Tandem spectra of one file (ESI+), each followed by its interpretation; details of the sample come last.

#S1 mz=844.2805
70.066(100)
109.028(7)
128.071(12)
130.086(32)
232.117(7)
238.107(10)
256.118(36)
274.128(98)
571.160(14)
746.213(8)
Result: Small ions: 128.071 C6H10NO2+, 109.028 C6H5O2+, 70.066 C4H8N+. No formula scored well. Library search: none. It comes off at 6.3 min.

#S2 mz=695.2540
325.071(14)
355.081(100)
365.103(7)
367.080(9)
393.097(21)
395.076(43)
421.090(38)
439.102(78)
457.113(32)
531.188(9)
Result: Ion formula probably C33H43O16+. This scan alone may not settle the call. Much of the strong signal is not assigned to this ion. It comes off at 6.3 min.

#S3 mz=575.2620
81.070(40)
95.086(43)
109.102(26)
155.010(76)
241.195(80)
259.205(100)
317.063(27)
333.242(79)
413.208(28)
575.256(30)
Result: Losses from the precursor: C6H10O5 to 413.208. Assigned ions: 333.242 C21H33O3+, 259.205 C18H27O+, 241.195 C18H25+, 155.010 C3H8O5P+. Likely the lipid LPI 18:4 (C27H45O12P, [M+H-H2O]+). It comes off at 6.5 min.

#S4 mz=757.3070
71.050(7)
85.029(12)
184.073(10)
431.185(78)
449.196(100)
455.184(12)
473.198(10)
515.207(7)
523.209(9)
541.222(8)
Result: Small ions: 85.029 C4H5O2+, 71.050 C4H7O+. No formula scored well. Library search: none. It comes off at 7.3 min.

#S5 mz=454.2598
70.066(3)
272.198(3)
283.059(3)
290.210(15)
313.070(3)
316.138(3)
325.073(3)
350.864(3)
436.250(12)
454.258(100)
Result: Losses from the precursor: H2O to 436.250. Ion formula probably C27H36NO5+. This scan alone may not settle the call. It comes off at 5.9 min.

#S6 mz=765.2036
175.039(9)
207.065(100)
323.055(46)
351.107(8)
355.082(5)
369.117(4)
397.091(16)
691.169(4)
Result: Ion formula probably C38H37O17+. It comes off at 6.1 min.

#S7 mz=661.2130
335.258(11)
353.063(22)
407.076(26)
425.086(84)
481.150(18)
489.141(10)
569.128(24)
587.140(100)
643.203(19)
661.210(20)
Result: Losses from the precursor: H2O to 643.203, C6H12O6 to 481.150. Ion formula probably C32H37O15+. It comes off at 7.2 min.

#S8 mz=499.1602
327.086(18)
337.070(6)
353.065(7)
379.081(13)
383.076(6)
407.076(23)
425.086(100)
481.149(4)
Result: Ion formula probably C26H27O10+. It comes off at 7.2 min.

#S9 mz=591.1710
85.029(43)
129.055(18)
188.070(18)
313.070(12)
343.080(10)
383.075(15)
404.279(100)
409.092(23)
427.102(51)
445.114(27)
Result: Losses from the precursor: C6H10O4 to 445.114. Main product ions: 427.102 C22H19O9+, 85.029 C4H5O2+. C28H31O14+; most likely C28H30O14 as [M+H]+. No structure assigned. Class: Flavonoids. It comes off at 6.7 min.
Structure candidates for C28H30O14 [M+H]+, most likely first: COc1cc(-c2cc(=O)c3c(O)c(C4OC(C)C(O)C(=O)C4OC4OC(C)C(O)C(O)C4O)c(O)cc3o2)ccc1O (in silico) 12% | other 88%

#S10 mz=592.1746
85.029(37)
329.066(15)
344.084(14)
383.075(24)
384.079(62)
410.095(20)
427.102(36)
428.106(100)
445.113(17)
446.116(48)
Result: Losses from the precursor: C6H10O4 to 446.116. The ion is C28H31O14+. What was isolated is the M+1 isotope of that ion. It comes off at 6.3 min.

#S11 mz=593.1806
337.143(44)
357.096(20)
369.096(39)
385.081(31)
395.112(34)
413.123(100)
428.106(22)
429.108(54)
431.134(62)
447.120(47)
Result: Candidate ion formulas, none certain: C27H33N2O11S+, score 0.17. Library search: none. It comes off at 6.3 min.

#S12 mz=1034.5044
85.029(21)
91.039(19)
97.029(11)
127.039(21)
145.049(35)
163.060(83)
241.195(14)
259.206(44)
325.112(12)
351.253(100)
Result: Small ions: 97.029 C5H5O2+, 91.039 C3H7O3+, 85.029 C4H5O2+. No formula scored well. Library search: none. It comes off at 6.0 min.

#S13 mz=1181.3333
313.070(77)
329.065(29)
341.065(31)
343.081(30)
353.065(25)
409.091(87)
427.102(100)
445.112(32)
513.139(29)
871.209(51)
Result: Assigned ions: 427.102 C22H19O9+, 409.091 C22H17O8+. Ion formula probably C56H61O28+. It comes off at 6.4 min.

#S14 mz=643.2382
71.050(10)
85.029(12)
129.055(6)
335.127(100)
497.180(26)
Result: Losses from the precursor: C6H10O4 to 497.180. Main product ions: 497.180 C27H29O9+, 335.127 C21H19O4+, 85.029 C4H5O2+, 71.050 C4H7O+. C33H39O13+; most likely C33H38O13 as [M+H]+. No structure assigned. It comes off at 6.8 min.

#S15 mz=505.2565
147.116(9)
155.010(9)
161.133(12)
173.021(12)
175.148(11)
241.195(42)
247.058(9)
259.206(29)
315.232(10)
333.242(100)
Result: Assigned ions: 333.242 C21H33O3+, 259.206 C18H27O+, 241.195 C18H25+, 173.021 C3H10O6P+. Likely the lipid LPG 18:4 (C24H41O9P, [M+H]+). It comes off at 6.9 min.

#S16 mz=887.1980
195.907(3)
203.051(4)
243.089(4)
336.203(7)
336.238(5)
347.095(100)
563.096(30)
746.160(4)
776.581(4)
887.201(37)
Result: Losses from the precursor: C12H20O10 to 563.096. Ion formula probably C42H40NaO20+. It comes off at 7.0 min.

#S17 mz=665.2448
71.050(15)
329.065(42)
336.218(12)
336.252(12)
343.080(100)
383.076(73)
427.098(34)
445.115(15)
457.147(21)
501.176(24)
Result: C32H41O15+; most likely C32H40O15 as [M+H]+. No structure assigned. It comes off at 7.2 min.

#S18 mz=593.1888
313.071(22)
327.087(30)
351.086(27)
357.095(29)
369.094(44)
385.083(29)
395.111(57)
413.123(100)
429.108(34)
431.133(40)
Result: C28H33O14+; most likely C28H32O14 as [M+H]+. No structure assigned. Class: Flavonoids. It comes off at 6.2 min.
Structure candidates for C28H32O14 [M+H]+, most likely first: COc1cc(-c2cc(=O)c3c(O)c(C4CC(O)C(O)C(C)O4)c(OC4OC(CO)C(O)C(O)C4O)cc3o2)ccc1O 18% | Torosaflavone B 3'-O-glucopyranoside, COc1ccc(-c2cc(=O)c3c(O)c(C4CC(O)C(O)C(C)O4)c(O)cc3o2)cc1OC1OC(CO)C(O)C(O)C1O 5% | other 77%

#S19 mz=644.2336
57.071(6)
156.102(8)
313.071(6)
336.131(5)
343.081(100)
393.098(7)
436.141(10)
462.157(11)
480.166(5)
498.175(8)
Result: Candidate ion formulas, none certain: C32H38NO13+, score 0.52. If C32H38NO13+: fragments: 462.157 C26H24NO7+, 436.141 C24H22NO7+, 343.081 C18H15O7+. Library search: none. It comes off at 6.3 min.

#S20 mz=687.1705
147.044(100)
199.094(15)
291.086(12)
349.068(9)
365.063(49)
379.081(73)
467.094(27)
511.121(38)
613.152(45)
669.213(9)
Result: Ion formula probably C36H31O14+. This ion alone may not settle the call. It comes off at 6.2 min.

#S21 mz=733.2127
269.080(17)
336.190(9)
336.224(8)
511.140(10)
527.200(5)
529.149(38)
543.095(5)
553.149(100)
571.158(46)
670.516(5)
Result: Losses from the precursor: C6H12O6 to 553.149. Fragment formulas: 571.158 C32H27O10+, 553.149 C32H25O9+, 543.095 C29H19O11+, 529.149 C30H25O9+, 511.140 C30H23O8+, 269.080 C16H13O4+. Ion formula probably C38H37O15+. It comes off at 7.0 min.
Structure candidates for C38H36O15 [M+H]+, most likely first: COc1cc(OC2OC(CO)C(O)C(O)C2O)c2c(O)c3c(c(-c4c(OC)cc5c(c4O)C(=O)c4c(O)cc(C)cc4C5=O)c2c1)CC(C)(O)CC3=O 17% | other 83%

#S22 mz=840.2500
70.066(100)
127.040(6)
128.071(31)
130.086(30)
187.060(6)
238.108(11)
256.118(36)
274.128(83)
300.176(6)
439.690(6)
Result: Small ions: 127.040 C6H7O3+, 70.066 C4H8N+. No formula scored well. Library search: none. It comes off at 7.1 min.

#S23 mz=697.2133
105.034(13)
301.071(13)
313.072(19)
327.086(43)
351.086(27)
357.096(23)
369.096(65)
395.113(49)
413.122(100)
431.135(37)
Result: Ion formula probably C35H37O15+. It comes off at 6.0 min.

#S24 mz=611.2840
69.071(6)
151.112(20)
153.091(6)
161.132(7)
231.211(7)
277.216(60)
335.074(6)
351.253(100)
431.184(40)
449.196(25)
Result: A weak lead: PI 18:2, C27H47O13P, [M+H]+. This scan alone may not settle the call. It comes off at 7.2 min.

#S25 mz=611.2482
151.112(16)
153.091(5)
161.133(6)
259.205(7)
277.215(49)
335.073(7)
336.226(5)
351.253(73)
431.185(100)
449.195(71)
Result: Losses from the precursor: C6H10O5 to 449.195, C6H12O6 to 431.185. Small ions: 161.133 C12H17+, 151.112 C10H15O+. Candidate ion formulas, none certain: C31H40NaO11+, score 0.08. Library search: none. It comes off at 7.1 min.

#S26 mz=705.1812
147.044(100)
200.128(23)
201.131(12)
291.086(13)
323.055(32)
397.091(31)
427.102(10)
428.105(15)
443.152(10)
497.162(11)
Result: Ion formula probably C36H33O15+. It comes off at 6.2 min.

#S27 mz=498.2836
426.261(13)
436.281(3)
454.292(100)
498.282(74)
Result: Losses from the precursor: CO2 to 454.292. Ion formula probably C27H41NNaO6+. It comes off at 6.1 min.
Structure candidates for C27H41NO6 [M+Na]+, most likely first: CC12CCC(N(CCCO)C(=O)O)CC1CCC1C2CCC2(C)C(C3=CC(=O)OC3)CCC12O 10% | other 90%

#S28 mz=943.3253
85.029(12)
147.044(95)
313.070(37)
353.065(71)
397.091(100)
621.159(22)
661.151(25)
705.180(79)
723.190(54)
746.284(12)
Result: C44H56NaO21+; most likely C44H56O21 as [M+Na]+. No structure assigned. This ion alone may not settle the call. It comes off at 5.9 min.

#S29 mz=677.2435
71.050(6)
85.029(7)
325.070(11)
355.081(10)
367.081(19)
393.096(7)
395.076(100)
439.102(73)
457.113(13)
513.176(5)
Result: C33H41O15+; most likely C33H40O15 as [M+H]+. No structure assigned. Class: Flavonoids. It comes off at 6.6 min.

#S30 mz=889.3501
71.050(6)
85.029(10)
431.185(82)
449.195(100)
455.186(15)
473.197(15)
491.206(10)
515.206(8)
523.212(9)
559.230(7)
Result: Small ions: 85.029 C4H5O2+, 71.050 C4H7O+. No formula scored well. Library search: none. It comes off at 6.8 min.

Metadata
Sample origin: Senna hebecarpa
Acquired on: Orbitrap Fusion
Setting: botanical garden, adult live plants
Study: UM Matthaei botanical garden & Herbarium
Keywords: Plant peptides
